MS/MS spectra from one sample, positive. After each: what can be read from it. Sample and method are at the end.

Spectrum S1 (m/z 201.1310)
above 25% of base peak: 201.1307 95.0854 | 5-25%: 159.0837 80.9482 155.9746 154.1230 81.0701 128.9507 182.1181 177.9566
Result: Tentative composition C11H21OS+. tR 1.9 min.

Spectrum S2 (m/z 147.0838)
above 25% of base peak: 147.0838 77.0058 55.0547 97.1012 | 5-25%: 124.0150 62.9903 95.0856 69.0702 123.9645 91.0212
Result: Likely formula C7H14OS ([M+H]+, ion C7H15OS+). tR 2.4 min.
Assigned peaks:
- 55.0547 C4H7+ loss of C3H8OS
- 62.9903 CH3OS+ loss of C6H12
- 69.0702 C5H9+ loss of C2H6OS
- 77.0058 C2H5OS+ loss of C5H10
- 91.0212 C3H7OS+ loss of C4H8
- 95.0856 C7H11+ loss of H4OS
- 97.1012 C7H13+ loss of H2OS
- 147.0838 C7H15OS+ precursor

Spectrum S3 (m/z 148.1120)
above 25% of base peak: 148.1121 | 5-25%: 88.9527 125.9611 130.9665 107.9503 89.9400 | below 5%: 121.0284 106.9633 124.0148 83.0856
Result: Tentative composition C10H14N+. This ion alone may not settle the call. tR 1.5 min.

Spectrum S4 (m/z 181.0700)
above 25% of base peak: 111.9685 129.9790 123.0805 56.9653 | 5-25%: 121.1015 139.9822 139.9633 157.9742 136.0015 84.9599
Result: Low-mass fragments fit 121.1015 C9H13+. tR 1.9 min.

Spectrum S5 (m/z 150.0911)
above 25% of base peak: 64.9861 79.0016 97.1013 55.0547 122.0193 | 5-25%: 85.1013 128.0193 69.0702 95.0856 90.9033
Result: Tentative composition C9H12NO+. tR 1.9 min.

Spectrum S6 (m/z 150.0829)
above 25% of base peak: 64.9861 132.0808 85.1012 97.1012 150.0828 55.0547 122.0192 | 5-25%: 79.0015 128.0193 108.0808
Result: Not annotated. tR 2.0 min.

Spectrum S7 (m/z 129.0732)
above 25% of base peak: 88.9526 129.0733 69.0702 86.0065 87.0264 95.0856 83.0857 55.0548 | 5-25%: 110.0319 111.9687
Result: Ion formula C7H13S+; adduct and structure open. tR 1.8 min.

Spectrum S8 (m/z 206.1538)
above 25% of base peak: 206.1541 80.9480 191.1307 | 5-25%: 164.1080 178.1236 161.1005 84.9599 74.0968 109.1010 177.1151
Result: Likely formula C13H19NO ([M+H]+, ion C13H20NO+). tR 1.4 min.
Assigned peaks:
- 74.0968 C4H12N+
- 109.1010 C8H13+ loss of C5H7NO
- 164.1080 C10H14NO+ loss of C3H6
- 178.1236 C11H16NO+ loss of C2H4
- 191.1307 C12H17NO+•
- 206.1541 C13H20NO+ precursor

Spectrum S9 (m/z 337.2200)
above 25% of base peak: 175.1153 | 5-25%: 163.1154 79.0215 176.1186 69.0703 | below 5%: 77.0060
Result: Candidate ion formulas, none certain: C20H33O2S+ (75% of fragment height). If C20H33O2S+: peaks explained: 175.1153 C9H19OS+, 163.1154 C8H19OS+, 79.0215 C2H7OS+, 77.0060 C2H5OS+, 69.0703 C5H9+. tR 2.6 min.

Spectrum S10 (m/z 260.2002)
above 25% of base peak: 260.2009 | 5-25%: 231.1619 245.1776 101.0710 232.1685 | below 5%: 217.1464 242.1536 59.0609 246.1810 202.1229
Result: Likely formula C17H25NO ([M+H]+, ion C17H26NO+). tR 2.3 min.
Assigned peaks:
- 202.1229 C13H16NO+ loss of C4H10
- 217.1464 C14H19NO+•
- 231.1619 C15H21NO+•
- 232.1685 C15H22NO+ loss of C2H4
- 245.1776 C16H23NO+•
- 260.2009 C17H26NO+ precursor

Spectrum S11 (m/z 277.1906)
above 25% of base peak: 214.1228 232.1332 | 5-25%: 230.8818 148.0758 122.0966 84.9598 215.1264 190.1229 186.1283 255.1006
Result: Neutral losses: C2H7N to 232.1332. Low-mass fragments fit 122.0966 C8H12N+. Candidate ion formulas, none certain: C16H25N2O2+ (59% of fragment height). tR 2.6 min.

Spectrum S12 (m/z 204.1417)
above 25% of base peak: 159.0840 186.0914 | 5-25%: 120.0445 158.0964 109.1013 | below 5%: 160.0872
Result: Tentative composition C10H22NOS+. tR 2.0 min.
Assigned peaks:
- 109.1013 C8H13+ loss of C2H9NOS
- 159.0840 C8H15OS+ loss of C2H7N

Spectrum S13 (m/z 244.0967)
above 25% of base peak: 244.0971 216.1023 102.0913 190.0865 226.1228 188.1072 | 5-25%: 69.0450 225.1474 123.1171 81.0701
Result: Likely formula C14H13NO3 ([M+H]+, ion C14H14NO3+). tR 2.4 min.

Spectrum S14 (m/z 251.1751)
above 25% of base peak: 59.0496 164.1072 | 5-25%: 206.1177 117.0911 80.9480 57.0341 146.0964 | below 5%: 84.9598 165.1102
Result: Tentative composition C14H23N2O2+. tR 2.2 min.
Assigned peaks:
- 57.0341 C3H5O+
- 59.0496 C3H7O+
- 117.0911 C6H13O2+
- 146.0964 C10H12N+
- 164.1072 C10H14NO+ loss of C4H9NO
- 206.1177 C12H16NO2+ loss of C2H7N

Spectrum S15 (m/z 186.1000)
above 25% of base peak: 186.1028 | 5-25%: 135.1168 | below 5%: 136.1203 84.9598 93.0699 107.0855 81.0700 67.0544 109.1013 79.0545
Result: Tentative composition C9H13N3Na+. This ion alone may not settle the call. tR 2.4 min.

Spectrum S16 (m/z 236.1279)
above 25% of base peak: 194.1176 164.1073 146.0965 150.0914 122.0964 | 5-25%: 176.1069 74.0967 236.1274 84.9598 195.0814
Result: Likely formula C13H17NO3 ([M+H]+, ion C13H18NO3+). tR 2.2 min.
Assigned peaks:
- 74.0967 C4H12N+
- 122.0964 C8H12N+
- 146.0965 C10H12N+ loss of C3H6O3
- 150.0914 C9H12NO+ loss of C4H6O2
- 164.1073 C10H14NO+ loss of C3H4O2
- 176.1069 C11H14NO+ loss of C2H4O2
- 194.1176 C11H16NO2+ loss of C2H2O
- 236.1274 C13H18NO3+ precursor

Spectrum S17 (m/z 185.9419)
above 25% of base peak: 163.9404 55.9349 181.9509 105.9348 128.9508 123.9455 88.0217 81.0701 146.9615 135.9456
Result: Likely inorganic or metal-containing ion. tR 1.5 min.

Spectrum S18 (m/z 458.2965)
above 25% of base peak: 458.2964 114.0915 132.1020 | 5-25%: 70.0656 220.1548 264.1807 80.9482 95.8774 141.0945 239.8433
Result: Likely formula C20H43NO10 ([M+H]+, ion C20H44NO10+). tR 1.6 min.
Assigned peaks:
- 70.0656 C4H8N+
- 114.0915 C6H12NO+
- 132.1020 C6H14NO2+
- 220.1548 C10H22NO4+
- 264.1807 C12H26NO5+
- 458.2964 C20H44NO10+ precursor
Chance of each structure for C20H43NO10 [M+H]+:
- OCCOCCOCCOCCNCCOCCOCCOCCOCCOCCO 34%
- OCCOCCOCCOCCOCCNCCOCCOCCOCCOCCO 16%
- something else 50%

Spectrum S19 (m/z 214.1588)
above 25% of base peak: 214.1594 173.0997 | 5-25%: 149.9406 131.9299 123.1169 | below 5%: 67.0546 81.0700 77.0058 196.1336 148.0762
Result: Low-mass fragments fit 81.0700 C6H9+, 67.0546 C5H7+. tR 2.3 min.

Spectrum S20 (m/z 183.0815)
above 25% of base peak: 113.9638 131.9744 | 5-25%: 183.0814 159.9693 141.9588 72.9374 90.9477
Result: Ion formula C8H16NaOS+; adduct and structure open. This ion alone may not settle the call. Some main peaks are unassigned, so the spectrum may be mixed. tR 2.1 min.

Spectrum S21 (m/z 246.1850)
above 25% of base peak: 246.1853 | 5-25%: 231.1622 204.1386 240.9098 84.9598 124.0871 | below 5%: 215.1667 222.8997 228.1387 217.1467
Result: Likely formula C16H23NO ([M+H]+, ion C16H24NO+). tR 2.2 min.
Assigned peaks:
- 204.1386 C13H18NO+ loss of C3H6
- 215.1667 C15H21N+•
- 217.1467 C14H19NO+•
- 231.1622 C15H21NO+•
- 246.1853 C16H24NO+ precursor
Chance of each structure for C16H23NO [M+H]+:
- CC1(C)CCN2CCC(C)(C)c3c(O)ccc1c32 29%
- something else 71%

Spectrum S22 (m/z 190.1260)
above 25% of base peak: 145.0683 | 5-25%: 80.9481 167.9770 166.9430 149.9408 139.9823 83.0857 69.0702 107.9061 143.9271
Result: Tentative composition C9H20NOS+. tR 1.5 min.
Assigned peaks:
- 69.0702 C5H9+
- 83.0857 C6H11+
- 145.0683 C7H13OS+ loss of C2H7N

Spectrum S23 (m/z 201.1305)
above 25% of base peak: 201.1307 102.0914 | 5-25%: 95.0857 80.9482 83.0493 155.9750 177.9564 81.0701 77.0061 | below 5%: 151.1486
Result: Likely formula C11H20OS ([M+H]+, ion C11H21OS+). tR 1.3 min.

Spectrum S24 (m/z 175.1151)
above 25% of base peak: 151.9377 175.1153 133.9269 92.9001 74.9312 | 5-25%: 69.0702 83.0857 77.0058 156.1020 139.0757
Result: Tentative composition C9H19OS+. Some main peaks are unassigned, so the spectrum may be mixed. tR 1.5 min.

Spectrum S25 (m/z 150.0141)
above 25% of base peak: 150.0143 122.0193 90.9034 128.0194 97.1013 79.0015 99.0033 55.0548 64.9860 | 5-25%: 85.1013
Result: Neutral losses: CO to 122.0193. tR 1.7 min.

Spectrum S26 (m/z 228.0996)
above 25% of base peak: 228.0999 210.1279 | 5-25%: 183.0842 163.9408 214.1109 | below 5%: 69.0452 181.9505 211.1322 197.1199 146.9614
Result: Ion formula C12H15NNaO2+; adduct and structure open. This ion alone may not settle the call. tR 2.2 min.

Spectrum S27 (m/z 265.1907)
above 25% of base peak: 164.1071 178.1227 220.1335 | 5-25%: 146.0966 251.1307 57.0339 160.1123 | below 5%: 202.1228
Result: Tentative composition C15H25N2O2+. tR 2.4 min.
Assigned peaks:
- 57.0339 C3H5O+
- 146.0966 C10H12N+
- 160.1123 C11H14N+
- 164.1071 C10H14NO+
- 178.1227 C11H16NO+ loss of C4H9NO
- 202.1228 C13H16NO+ loss of C2H9NO
- 220.1335 C13H18NO2+ loss of C2H7N

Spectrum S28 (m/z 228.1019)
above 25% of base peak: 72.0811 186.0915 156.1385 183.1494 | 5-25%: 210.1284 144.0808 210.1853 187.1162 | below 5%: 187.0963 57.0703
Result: Tentative composition C14H14NO2+. This ion alone may not settle the call. tR 2.5 min.

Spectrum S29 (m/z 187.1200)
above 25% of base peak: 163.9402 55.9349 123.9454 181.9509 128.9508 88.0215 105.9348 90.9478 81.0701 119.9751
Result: Low-mass fragments fit 81.0701 C6H9+. tR 1.6 min.

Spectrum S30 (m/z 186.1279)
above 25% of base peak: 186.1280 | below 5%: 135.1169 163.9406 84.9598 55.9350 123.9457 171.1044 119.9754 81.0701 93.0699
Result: Tentative composition C13H16N+. tR 2.3 min.

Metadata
Source given for the study: environmental samples
Instrument: Q Exactive
Preparation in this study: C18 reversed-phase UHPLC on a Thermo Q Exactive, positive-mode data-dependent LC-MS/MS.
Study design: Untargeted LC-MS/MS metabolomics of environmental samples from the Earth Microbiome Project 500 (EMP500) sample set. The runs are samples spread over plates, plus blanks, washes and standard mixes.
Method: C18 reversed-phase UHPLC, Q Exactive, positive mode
Data set: EMP 500 Metabolomics
